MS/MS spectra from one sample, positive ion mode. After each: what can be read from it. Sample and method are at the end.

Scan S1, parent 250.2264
59.063	20
84.082	12
91.058	25
101.062	39
107.969	27
108.081	41	C7H10N+ loss of C8H18N2
121.091	29
124.087	277	C6H10N3+ loss of C9H18
125.105	39
165.125	17
166.060	51
166.134	671	C9H16N3+ loss of C6H12
167.156	34	C10H19N2+ loss of C5H9N
193.171	36	C12H21N2+ loss of C3H7N
205.918	56
208.112	38
208.180	748	C12H22N3+ loss of C3H6
233.134	40
233.148	60
250.229	999	C15H28N3+ (precursor)
What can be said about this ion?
Likely formula C15H27N3 ([M+H]+, ion C15H28N3+). Confidence 0.85. Elutes at 217 s.

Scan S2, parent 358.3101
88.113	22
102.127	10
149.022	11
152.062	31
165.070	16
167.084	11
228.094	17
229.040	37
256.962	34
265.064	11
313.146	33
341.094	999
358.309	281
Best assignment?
Tentative composition C22H41NNaO+. Another ion of the same compound would help confirm this. Much of the strong signal is not assigned to this ion. Elutes at 227 s.

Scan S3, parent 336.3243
55.057	11
67.057	33
69.072	38
81.072	30
84.084	33
88.115	65
95.087	45
97.102	25	C7H13+
109.097	16
109.103	27
119.087	17
121.104	6
123.081	20	C8H11O+
123.117	42	C9H15+
133.101	12
135.114	30
149.021	87
150.027	31
151.097	19
165.098	20
175.150	20	C13H19+ loss of C9H23NO
253.162	138
301.287	106	C22H37+ loss of H2O + NH3
319.079	9
319.299	355	C22H39O+ loss of NH3
336.326	999	C22H42NO+ (precursor)
Identity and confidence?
Tentative composition C22H42NO+. Confidence 0.82. Elutes at 230 s.

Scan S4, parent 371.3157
55.060	25
57.071	39
59.063	435
71.086	62	C5H11+
83.052	57
88.113	90
101.060	231	C5H9O2+
102.129	29
111.044	299	C6H7O2+
129.056	824	C6H9O3+
147.065	199	C6H11O4+
241.184	128
251.025	9
259.191	237	C14H27O4+ loss of C8H16
267.003	60
284.164	38
355.066	53
371.315	999	C22H43O4+ (precursor)
What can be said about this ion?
Tentatively Di(2-ethylhexyl) adipate, CCCCC(CC)COC(=O)CCCCC(=O)OCC(CC)CCCC (C22H42O4, [M+H]+). Confidence 0.57. Elutes at 235 s.
Possible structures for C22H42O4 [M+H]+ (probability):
  Di(2-ethylhexyl) adipate, CCCCC(CC)COC(=O)CCCCC(=O)OCC(CC)CCCC (57%)
  Dioctyl adipate, CCCCCCCCOC(=O)CCCCC(=O)OCCCCCCCC (12%)
  bis(6-methylheptyl) hexanedioate, CC(C)CCCCCOC(=O)CCCCC(=O)OCCCCCC(C)C (4%)
  something else (27%)

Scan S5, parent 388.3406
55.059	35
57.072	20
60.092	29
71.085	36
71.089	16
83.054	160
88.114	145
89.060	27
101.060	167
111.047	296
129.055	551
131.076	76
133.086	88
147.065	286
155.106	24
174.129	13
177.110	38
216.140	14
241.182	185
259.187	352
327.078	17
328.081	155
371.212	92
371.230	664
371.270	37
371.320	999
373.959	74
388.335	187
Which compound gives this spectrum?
Tentative composition C22H46NO4+. Another ion of the same compound would help confirm this. Much of the strong signal is not assigned to this ion. Elutes at 241 s.

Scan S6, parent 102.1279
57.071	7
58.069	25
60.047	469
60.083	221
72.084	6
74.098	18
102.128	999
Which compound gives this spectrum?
Tentative composition C6H16N+. Elutes at 243 s.

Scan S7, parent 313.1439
65.042	25
91.055	816	C7H7+
149.023	999	C8H5O3+ loss of C11H16O
205.083	243
239.066	51
252.895	17
269.032	24
313.144	469	C19H21O4+ (precursor)
Annotation?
[M+H]+ of C19H20O4; probably Benzyl butyl phthalate, CCCCOC(=O)c1ccccc1C(=O)OCc1ccccc1 or a near isomer. Class: Benzene and substituted derivatives. Confidence 0.81. Elutes at 263 s.
Possible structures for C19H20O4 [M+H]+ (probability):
  Benzyl butyl phthalate, CCCCOC(=O)c1ccccc1C(=O)OCc1ccccc1 (45%)
  something else (55%)

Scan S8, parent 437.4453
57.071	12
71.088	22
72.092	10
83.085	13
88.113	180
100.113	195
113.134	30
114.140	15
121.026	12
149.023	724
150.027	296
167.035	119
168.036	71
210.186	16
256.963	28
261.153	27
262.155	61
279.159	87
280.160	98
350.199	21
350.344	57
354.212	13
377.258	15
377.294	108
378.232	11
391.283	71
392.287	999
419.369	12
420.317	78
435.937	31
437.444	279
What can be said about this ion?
Tentative composition C28H57N2O+. A better scan would help confirm this. Elutes at 266 s.

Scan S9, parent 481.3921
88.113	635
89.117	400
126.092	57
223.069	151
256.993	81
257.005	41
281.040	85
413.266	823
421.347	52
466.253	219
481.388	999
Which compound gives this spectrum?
Tentative composition C29H53O5+. Another ion of the same compound would help confirm this. Elutes at 268 s.

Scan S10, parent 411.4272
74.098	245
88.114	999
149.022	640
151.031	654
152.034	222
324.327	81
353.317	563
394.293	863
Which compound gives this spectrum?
Tentative composition C26H55N2O+. A better scan would help confirm this. Elutes at 270 s.

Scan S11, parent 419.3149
57.070	46	C4H9+
71.088	147
84.079	10
85.101	56	C6H13+
85.110	13
88.113	51
89.115	27
121.031	32
127.147	119	C9H19+
149.023	731	C8H5O3+
150.893	9
167.035	60	C8H7O4+
240.952	11
254.896	23
254.941	23
275.168	143
293.171	154
293.187	25
299.145	19
336.190	13
358.975	27
419.314	999	C26H43O4+ (precursor)
Annotation?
Likely formula C26H42O4 ([M+H]+, ion C26H43O4+). A better scan would help confirm this. Confidence 0.75. Elutes at 276 s.
Possible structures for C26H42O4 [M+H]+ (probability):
  bis(4,5-dimethylheptyl) benzene-1,2-dicarboxylate, CCC(C)C(C)CCCOC(=O)c1ccccc1C(=O)OCCCC(C)C(C)CC (4%)
  Diisononyl phthalate, CC(C)CCCCCCOC(=O)c1ccccc1C(=O)OCCCCCCC(C)C (3%)
  bis(3,4,5-trimethylhexyl) benzene-1,2-dicarboxylate, CC(C)C(C)C(C)CCOC(=O)c1ccccc1C(=O)OCCC(C)C(C)C(C)C (3%)
  something else (90%)

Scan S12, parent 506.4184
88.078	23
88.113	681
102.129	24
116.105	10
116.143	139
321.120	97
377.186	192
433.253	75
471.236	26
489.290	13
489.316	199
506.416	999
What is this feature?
Candidate ion formulas, none certain: C31H56NO4+ 0.26. Small ions: 116.143 C7H18N+, 88.113 C5H14N+. Elutes at 279 s.

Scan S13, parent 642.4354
105.071	120	C8H9+
129.054	14
385.295	62	C22H41O5+
505.352	68	C30H49O6+ loss of C8H11NO
519.331	30
607.396	18
625.409	999	C38H57O7+ loss of NH3
642.434	491	C38H60NO7+ (precursor)
Best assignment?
Tentative composition C38H60NO7+. Confidence 0.51. Elutes at 295 s.
Possible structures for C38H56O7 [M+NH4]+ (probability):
  CCCCCCCCCCCCCCCC(=O)OCC(O)C1OC(c2ccc(C)cc2)OC2COC(c3ccc(C)cc3)OC21 (in silico) (10%)
  something else (90%)

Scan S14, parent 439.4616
88.113	999	C5H14N+
89.063	28
89.118	16
102.130	90
133.082	20
149.024	31
239.151	92
240.152	76
338.205	47
352.355	235	C23H46NO+ loss of C5H13N
394.292	25
398.294	42
422.363	148
439.462	713	C28H59N2O+ (precursor)
What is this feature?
Ion formula C28H59N2O+; adduct and structure open. A better scan would help confirm this. Confidence 0.92. Elutes at 311 s.

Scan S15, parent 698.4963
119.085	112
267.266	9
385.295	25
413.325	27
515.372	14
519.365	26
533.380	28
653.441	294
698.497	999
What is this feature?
Candidate ion formulas, none certain: C42H68NO7+ 0.31. Losses from the precursor: C2H7N to 653.441. Elutes at 321 s.

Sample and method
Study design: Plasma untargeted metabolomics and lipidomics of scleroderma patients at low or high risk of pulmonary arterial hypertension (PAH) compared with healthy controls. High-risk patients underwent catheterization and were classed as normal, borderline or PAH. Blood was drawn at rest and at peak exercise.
Run type: standard
Material: lipid standards
Method: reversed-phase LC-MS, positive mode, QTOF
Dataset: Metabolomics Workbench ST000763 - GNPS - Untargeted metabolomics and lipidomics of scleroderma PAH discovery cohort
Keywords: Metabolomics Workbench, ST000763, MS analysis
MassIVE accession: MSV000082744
